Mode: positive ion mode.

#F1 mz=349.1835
349.1841 100 C14H30NaO8+ (precursor)
199.1335 12 C11H19O3+
288.2147 6
ID: [M+Na]+ of C14H30O8: heptaethylene glycol, OCCOCCOCCOCCOCCOCCOCCO. Class: Organooxygen compounds. This ion alone may not settle the call. RT 194 s.

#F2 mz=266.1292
195.0916 100 C13H11N2+ loss of C3H5NO
266.1281 23 C16H16N3O+ (precursor)
196.0948 16
92.0480 4
ID: Ion C16H16N3O+, likely [M+H]+ of C16H15N3O; structure open. RT 208 s.

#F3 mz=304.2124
215.1283 100 C11H19O4+ loss of C4H11NO
216.1324 17
125.0953 12 C8H13O+
304.2100 7 C15H30NO5+ (precursor)
107.0867 5 C8H11+
171.0987 5
97.0993 3
ID: Ion C15H30NO5+, likely [M]+ of C15H30NO5; structure open. RT 224 s.
Possible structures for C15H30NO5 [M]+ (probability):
  C[N+](C)(CCO)CCOC(=O)CCCCCCCC(=O)O (in silico) (18%)
  something else (82%)

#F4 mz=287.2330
184.1696 100 C11H22NO+ (*CCCNC(=O)CCCCCCC)
127.1109 17 C8H15O+ (*C(=O)CCCCCCC)
185.1724 11
ID: [M+H]+ of C15H30N2O3, probably carboxymethyl-dimethyl-[3-(octanoylamino)propyl]azanium, CCCCCCCC(=O)NCCC[N+](C)(C)CC(=O)[O-]. RT 267 s.
Possible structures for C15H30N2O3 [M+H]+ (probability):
  carboxymethyl-dimethyl-[3-(octanoylamino)propyl]azanium, CCCCCCCC(=O)NCCC[N+](C)(C)CC(=O)[O-] (82%)
  something else (18%)

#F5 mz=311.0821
156.0767 100 C6H10N3O2+ (*Nc1cc(OC)nc(OC)n1)
108.0435 37 C6H6NO+
156.0112 35 C6H6NO2S+ (*S(=O)(=O)c1ccc(N)cc1)
311.0818 16 C12H15N4O4S+ (precursor)
154.0614 15 C6H8N3O2+ (*Nc1cc(OC)nc(OC)n1)
245.1040 14 C12H13N4O2+ loss of H2O2S
157.0791 10
218.0232 10 C6H8N3O4S+ (*S(=O)(=O)Nc1cc(OC)nc(OC)n1)
173.0577 9
155.0693 7 C8H11O3+
230.0794 7
141.0519 6
92.0468 5
109.0441 4
127.0496 3
ID: [M+H]+ of C12H14N4O4S, probably Sulfadimethoxine, COc1cc(NS(=O)(=O)c2ccc(N)cc2)nc(OC)n1. Class: Benzene and substituted derivatives. RT 284 s.
Possible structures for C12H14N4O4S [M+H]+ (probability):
  Sulfadimethoxine, COc1cc(NS(=O)(=O)c2ccc(N)cc2)nc(OC)n1 (78%)
  sulphamoprine, COc1cc(OC)nc(NS(=O)(=O)c2ccc(N)cc2)n1 (9%)
  Sulfadoxine, COc1ncnc(NS(=O)(=O)c2ccc(N)cc2)c1OC (5%)
  something else (8%)

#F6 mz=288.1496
195.0913 100 C13H11N2+ loss of C6H7N
288.1497 26 C19H18N3+ (precursor)
196.0958 15
171.1372 12
92.0494 6 C6H6N+
117.0458 5 C7H5N2+
ID: [M+H]+ of C19H17N3; best candidate, uncertain: Triphenylguanidine, c1ccc(N=C(Nc2ccccc2)Nc2ccccc2)cc1. Class: Benzene and substituted derivatives. RT 296 s.
Possible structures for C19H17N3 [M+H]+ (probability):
  Triphenylguanidine, c1ccc(N=C(Nc2ccccc2)Nc2ccccc2)cc1 (64%)
  something else (36%)

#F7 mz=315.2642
212.2006 100 C13H26NO+
155.1423 13 C10H19O+
213.2043 12
ID: [M+H]+ of C17H34N2O3; best candidate, uncertain: 2-[3-(decanoylamino)propyl-dimethylazaniumyl]acetate, CCCCCCCCCC(=O)NCCC[N+](C)(C)CC(=O)[O-]. RT 324 s.
Possible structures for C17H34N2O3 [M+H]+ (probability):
  2-[3-(decanoylamino)propyl-dimethylazaniumyl]acetate, CCCCCCCCCC(=O)NCCC[N+](C)(C)CC(=O)[O-] (54%)
  something else (46%)

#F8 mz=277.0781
165.0701 100 C13H9+
241.1000 44 C19H13+ loss of HCl
242.1083 17
199.0308 16 C13H8Cl+ loss of C6H6
240.0943 11
166.0718 10
239.0835 7
243.1127 6
226.0806 6
215.0892 6
201.0281 5
277.0771 4 C19H14Cl+ (precursor)
156.8885 4
ID: [M+H-H2O]+ of C19H15ClO, probably (2-Chlorophenyl)diphenylmethanol, OC(c1ccccc1)(c1ccccc1)c1ccccc1Cl. Class: Triphenyl compounds. RT 350 s.
Possible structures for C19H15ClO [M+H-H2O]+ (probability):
  (2-Chlorophenyl)diphenylmethanol, OC(c1ccccc1)(c1ccccc1)c1ccccc1Cl (76%)
  something else (24%)

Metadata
Species named by the depositors: Homo sapiens
MS platform: maXis
Preparation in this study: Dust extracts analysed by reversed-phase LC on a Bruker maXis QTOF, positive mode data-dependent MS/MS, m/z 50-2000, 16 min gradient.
Health: no asthma
Material: child mattress dust
Dataset: Mattress Dust
Keywords: asthma
